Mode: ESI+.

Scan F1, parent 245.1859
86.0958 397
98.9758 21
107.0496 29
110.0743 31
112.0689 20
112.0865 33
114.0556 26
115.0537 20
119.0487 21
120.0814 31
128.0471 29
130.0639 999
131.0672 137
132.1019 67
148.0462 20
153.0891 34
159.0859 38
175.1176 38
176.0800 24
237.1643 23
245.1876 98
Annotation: Likely formula C12H24N2O3 ([M+H]+, ion C12H25N2O3+). Likely class: Carboxylic acids and derivatives. This scan alone may not settle the call. Estimated probability 0.86. RT = 1.6 min.
Structure candidates for C12H24N2O3 [M+H]+, most likely first: Leucylleucine, CC(C)CC(N)C(=O)NC(CC(C)C)C(=O)O (0.22) | H-Leu-Ile-OH, CCC(C)C(NC(=O)C(N)CC(C)C)C(=O)O (0.09) | H-Ile-Leu-OH, CCC(C)C(N)C(=O)NC(CC(C)C)C(=O)O (0.03) | none of these (0.66)
Fragment ions: 86.0958 C5H12N+ (C7H13NO3 lost) | 130.0639 C9H8N+ (C3H17NO3 lost) | 132.1019 C6H14NO2+ (C6H11NO lost) | 245.1876 C12H25N2O3+ precursor

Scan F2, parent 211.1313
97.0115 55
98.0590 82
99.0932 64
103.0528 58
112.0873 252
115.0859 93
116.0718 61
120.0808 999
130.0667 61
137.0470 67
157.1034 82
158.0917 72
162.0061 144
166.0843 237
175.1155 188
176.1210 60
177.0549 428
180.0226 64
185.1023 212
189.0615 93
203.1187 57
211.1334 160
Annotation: Small ions: 158.0917 C6H12N3O2+. RT = 1.4 min

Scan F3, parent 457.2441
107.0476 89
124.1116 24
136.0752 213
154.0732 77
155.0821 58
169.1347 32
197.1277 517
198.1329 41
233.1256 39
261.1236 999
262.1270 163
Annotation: Tentatively Mabetailiamide, CC(C)C1NC(=O)C2CCCN2C(=O)C(Cc2ccc(O)cc2)NC(=O)C2CCCN2C1=O or a related isomer (C24H32N4O5, [M+H]+). Likely class: Carboxylic acids and derivatives. Estimated probability 0.59. RT = 1.5 min.
Structure candidates for C24H32N4O5 [M+H]+, most likely first: Mabetailiamide, CC(C)C1NC(=O)C2CCCN2C(=O)C(Cc2ccc(O)cc2)NC(=O)C2CCCN2C1=O (0.59) | none of these (0.41)
Fragment ions: 136.0752 C8H10NO+ | 197.1277 C10H17N2O2+ | 261.1236 C14H17N2O3+ (C10H16N2O2 lost)

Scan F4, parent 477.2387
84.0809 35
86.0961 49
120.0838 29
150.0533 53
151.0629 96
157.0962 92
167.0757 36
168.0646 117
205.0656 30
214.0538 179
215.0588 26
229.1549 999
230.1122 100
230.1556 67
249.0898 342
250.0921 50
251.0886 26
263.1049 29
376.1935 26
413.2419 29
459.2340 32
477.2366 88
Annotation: Likely formula C20H36N4O7S ([M+H]+, ion C20H37N4O7S+). RT = 1.4 min

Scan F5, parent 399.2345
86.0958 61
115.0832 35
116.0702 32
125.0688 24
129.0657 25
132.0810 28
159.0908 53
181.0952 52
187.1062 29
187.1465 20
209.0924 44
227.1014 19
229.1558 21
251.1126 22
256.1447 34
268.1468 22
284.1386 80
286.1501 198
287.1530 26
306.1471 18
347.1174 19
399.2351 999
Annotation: Likely formula C17H30N6O5 ([M+H]+, ion C17H31N6O5+). Estimated probability 0.77. RT = 1.6 min.
Fragment ions: 86.0958 C5H12N+ | 116.0702 C5H10NO2+ | 129.0657 C5H9N2O2+ | 132.0810 C9H10N+ | 159.0908 C10H11N2+ | 181.0952 C7H11N5O+• | 209.0924 C10H13N2O3+ (C7H18N4O2 lost) | 227.1014 C10H15N2O4+ (C7H16N4O lost) | 229.1558 C14H19N3+• | 251.1126 C11H15N4O3+ (C6H16N2O2 lost) | 256.1447 C15H18N3O+ (C2H13N3O4 lost) | 284.1386 C16H18N3O2+ (CH13N3O3 lost) | 286.1501 C11H20N5O4+ (C6H11NO lost) | 399.2351 C17H31N6O5+ precursor

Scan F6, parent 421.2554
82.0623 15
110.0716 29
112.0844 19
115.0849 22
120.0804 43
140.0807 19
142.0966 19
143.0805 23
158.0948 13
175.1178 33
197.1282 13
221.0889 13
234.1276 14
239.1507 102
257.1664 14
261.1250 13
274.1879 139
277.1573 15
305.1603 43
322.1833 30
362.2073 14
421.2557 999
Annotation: Small ions: 143.0805 C6H11N2O2+, 142.0966 C6H12N3O+, 140.0807 C6H10N3O+. Candidate ion formulas, none certain: C20H33N6O4+, score 0.10. RT = 1.4 min

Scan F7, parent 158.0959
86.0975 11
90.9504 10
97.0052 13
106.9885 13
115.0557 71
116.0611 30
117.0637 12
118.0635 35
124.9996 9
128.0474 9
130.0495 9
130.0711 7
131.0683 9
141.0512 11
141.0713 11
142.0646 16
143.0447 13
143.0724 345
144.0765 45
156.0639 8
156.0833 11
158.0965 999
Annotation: Likely formula C11H11N ([M+H]+, ion C11H12N+). This scan alone may not settle the call. Estimated probability 0.92. RT = 1.6 min.
Fragment ions: 142.0646 C10H8N+ (CH4 lost) | 143.0724 C10H9N+• | 158.0965 C11H12N+ precursor

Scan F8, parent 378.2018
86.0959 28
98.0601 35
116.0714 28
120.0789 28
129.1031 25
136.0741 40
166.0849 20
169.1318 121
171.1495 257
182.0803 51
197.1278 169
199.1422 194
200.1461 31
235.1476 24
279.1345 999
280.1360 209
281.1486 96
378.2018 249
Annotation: Best ion formula, uncertain: C19H28N3O5+. This scan alone may not settle the call. RT = 1.6 min

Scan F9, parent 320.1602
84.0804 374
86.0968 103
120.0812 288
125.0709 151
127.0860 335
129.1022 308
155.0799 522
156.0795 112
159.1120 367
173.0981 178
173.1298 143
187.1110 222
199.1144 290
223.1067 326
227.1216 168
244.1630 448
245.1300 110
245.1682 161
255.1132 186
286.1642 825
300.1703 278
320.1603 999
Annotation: Best ion formula, uncertain: C16H22N3O4+. RT = 1.6 min

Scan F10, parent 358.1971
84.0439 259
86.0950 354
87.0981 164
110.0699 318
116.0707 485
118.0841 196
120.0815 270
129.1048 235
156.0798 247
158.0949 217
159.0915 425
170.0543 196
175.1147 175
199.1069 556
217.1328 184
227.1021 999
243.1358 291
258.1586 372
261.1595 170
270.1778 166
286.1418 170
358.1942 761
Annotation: Best ion formula, uncertain: C16H28N3O6+. Estimated probability 0.79. RT = 1.5 min.
Fragment ions: 84.0439 C4H6NO+ | 110.0699 C5H8N3+ | 116.0707 C5H10NO2+ | 156.0798 C11H10N+ | 159.0915 C10H11N2+ (C6H17NO6 lost) | 199.1069 C9H15N2O3+ (C7H13NO3 lost) | 217.1328 C13H17N2O+ (C3H11NO5 lost) | 227.1021 C10H15N2O4+ (C6H13NO2 lost) | 243.1358 C14H17N3O+• | 258.1586 C15H20N3O+ (CH8O5 lost) | 261.1595 C15H21N2O2+ (CH7NO4 lost) | 358.1942 C16H28N3O6+ precursor

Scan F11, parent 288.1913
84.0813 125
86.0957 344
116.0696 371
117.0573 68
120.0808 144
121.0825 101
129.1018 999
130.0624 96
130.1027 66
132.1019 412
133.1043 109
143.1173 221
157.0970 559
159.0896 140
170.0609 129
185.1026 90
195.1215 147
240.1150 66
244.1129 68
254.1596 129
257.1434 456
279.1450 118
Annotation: Best ion formula, uncertain: C13H26N3O4+. Likely class: Carboxylic acids and derivatives. Estimated probability 0.53. RT = 1.5 min.
Structure candidates for C13H25N3O4 [M+H]+, most likely first: Gly-Val-Ile, CCC(C)C(NC(=O)C(NC(=O)CN)C(C)C)C(=O)O (0.08) | Gly-Val-Leu, CC(C)CC(NC(=O)C(NC(=O)CN)C(C)C)C(=O)O (0.08) | Val-Gly-Ile, CCC(C)C(NC(=O)CNC(=O)C(N)C(C)C)C(=O)O (0.04) | none of these (0.80)
Fragment ions: 84.0813 C5H10N+ | 86.0957 C5H12N+ | 116.0696 C5H10NO2+ (C8H16N2O2 lost) | 129.1018 C6H13N2O+ (C7H13NO3 lost) | 132.1019 C6H14NO2+ (C7H12N2O2 lost) | 143.1173 C7H15N2O+ (C6H11NO3 lost) | 157.0970 C7H13N2O2+ (C6H13NO2 lost)

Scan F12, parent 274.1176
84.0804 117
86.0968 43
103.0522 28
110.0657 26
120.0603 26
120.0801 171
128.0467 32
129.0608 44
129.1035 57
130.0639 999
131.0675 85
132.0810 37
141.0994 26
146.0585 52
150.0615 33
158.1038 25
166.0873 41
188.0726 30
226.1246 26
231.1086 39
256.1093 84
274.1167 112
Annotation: Likely formula C14H15N3O3 ([M+H]+, ion C14H16N3O3+). This scan alone may not settle the call. Estimated probability 0.75. RT = 1.6 min.
Fragment ions: 84.0804 C5H10N+ (C9H6N2O3 lost) | 130.0639 C9H8N+ (C5H8N2O3 lost) | 274.1167 C14H16N3O3+ precursor

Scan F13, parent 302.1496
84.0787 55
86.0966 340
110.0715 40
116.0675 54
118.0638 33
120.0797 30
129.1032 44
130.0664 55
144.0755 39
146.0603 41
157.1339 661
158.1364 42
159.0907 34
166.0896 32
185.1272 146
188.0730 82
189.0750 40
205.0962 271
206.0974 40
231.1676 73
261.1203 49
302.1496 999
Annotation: Best ion formula, uncertain: C16H20N3O3+. This scan alone may not settle the call. RT = 1.6 min

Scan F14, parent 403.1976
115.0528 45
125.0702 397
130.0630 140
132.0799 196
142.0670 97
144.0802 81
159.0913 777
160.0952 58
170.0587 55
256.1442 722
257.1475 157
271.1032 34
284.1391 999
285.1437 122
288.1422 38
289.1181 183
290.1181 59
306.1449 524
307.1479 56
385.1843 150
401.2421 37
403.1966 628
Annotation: Tentatively CC(O)C(NC(=O)C(Cc1c[nH]c2ccccc12)NC(=O)C1CCCN1)C(=O)O or a related isomer (C20H26N4O5, [M+H]+). Likely class: Carboxylic acids and derivatives. Estimated probability 0.66. RT = 1.6 min.
Structure candidates for C20H26N4O5 [M+H]+, most likely first: CC(O)C(NC(=O)C(Cc1c[nH]c2ccccc12)NC(=O)C1CCCN1)C(=O)O (0.66) | none of these (0.34)
Fragment ions: 125.0702 C6H9N2O+ | 132.0799 C9H10N+ | 144.0802 C10H10N+ | 159.0913 C10H11N2+ | 170.0587 C11H8NO+ | 256.1442 C15H18N3O+ (C5H9NO4 lost) | 284.1391 C16H18N3O2+ (C4H9NO3 lost) | 289.1181 C15H17N2O4+ (C5H10N2O lost) | 385.1843 C20H25N4O4+ (H2O lost) | 403.1966 C20H27N4O5+ precursor

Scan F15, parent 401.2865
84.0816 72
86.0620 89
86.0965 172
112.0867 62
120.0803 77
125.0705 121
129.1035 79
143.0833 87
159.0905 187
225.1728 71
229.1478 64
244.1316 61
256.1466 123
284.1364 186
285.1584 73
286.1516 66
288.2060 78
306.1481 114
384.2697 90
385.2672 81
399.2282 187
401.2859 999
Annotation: The ion is C18H37N6O4+. This scan alone may not settle the call. RT = 1.6 min

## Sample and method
Species named by the depositors: Homo sapiens
MS platform: maXis
Extract: SPE, 100% methanol elution
Medium: brain heart infusion broth
Setting: anaerobic
Material: culture supernatant
Strain: Propionibacterium propionicum F0230
Method: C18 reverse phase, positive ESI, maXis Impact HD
Dataset: HMP cultures full set
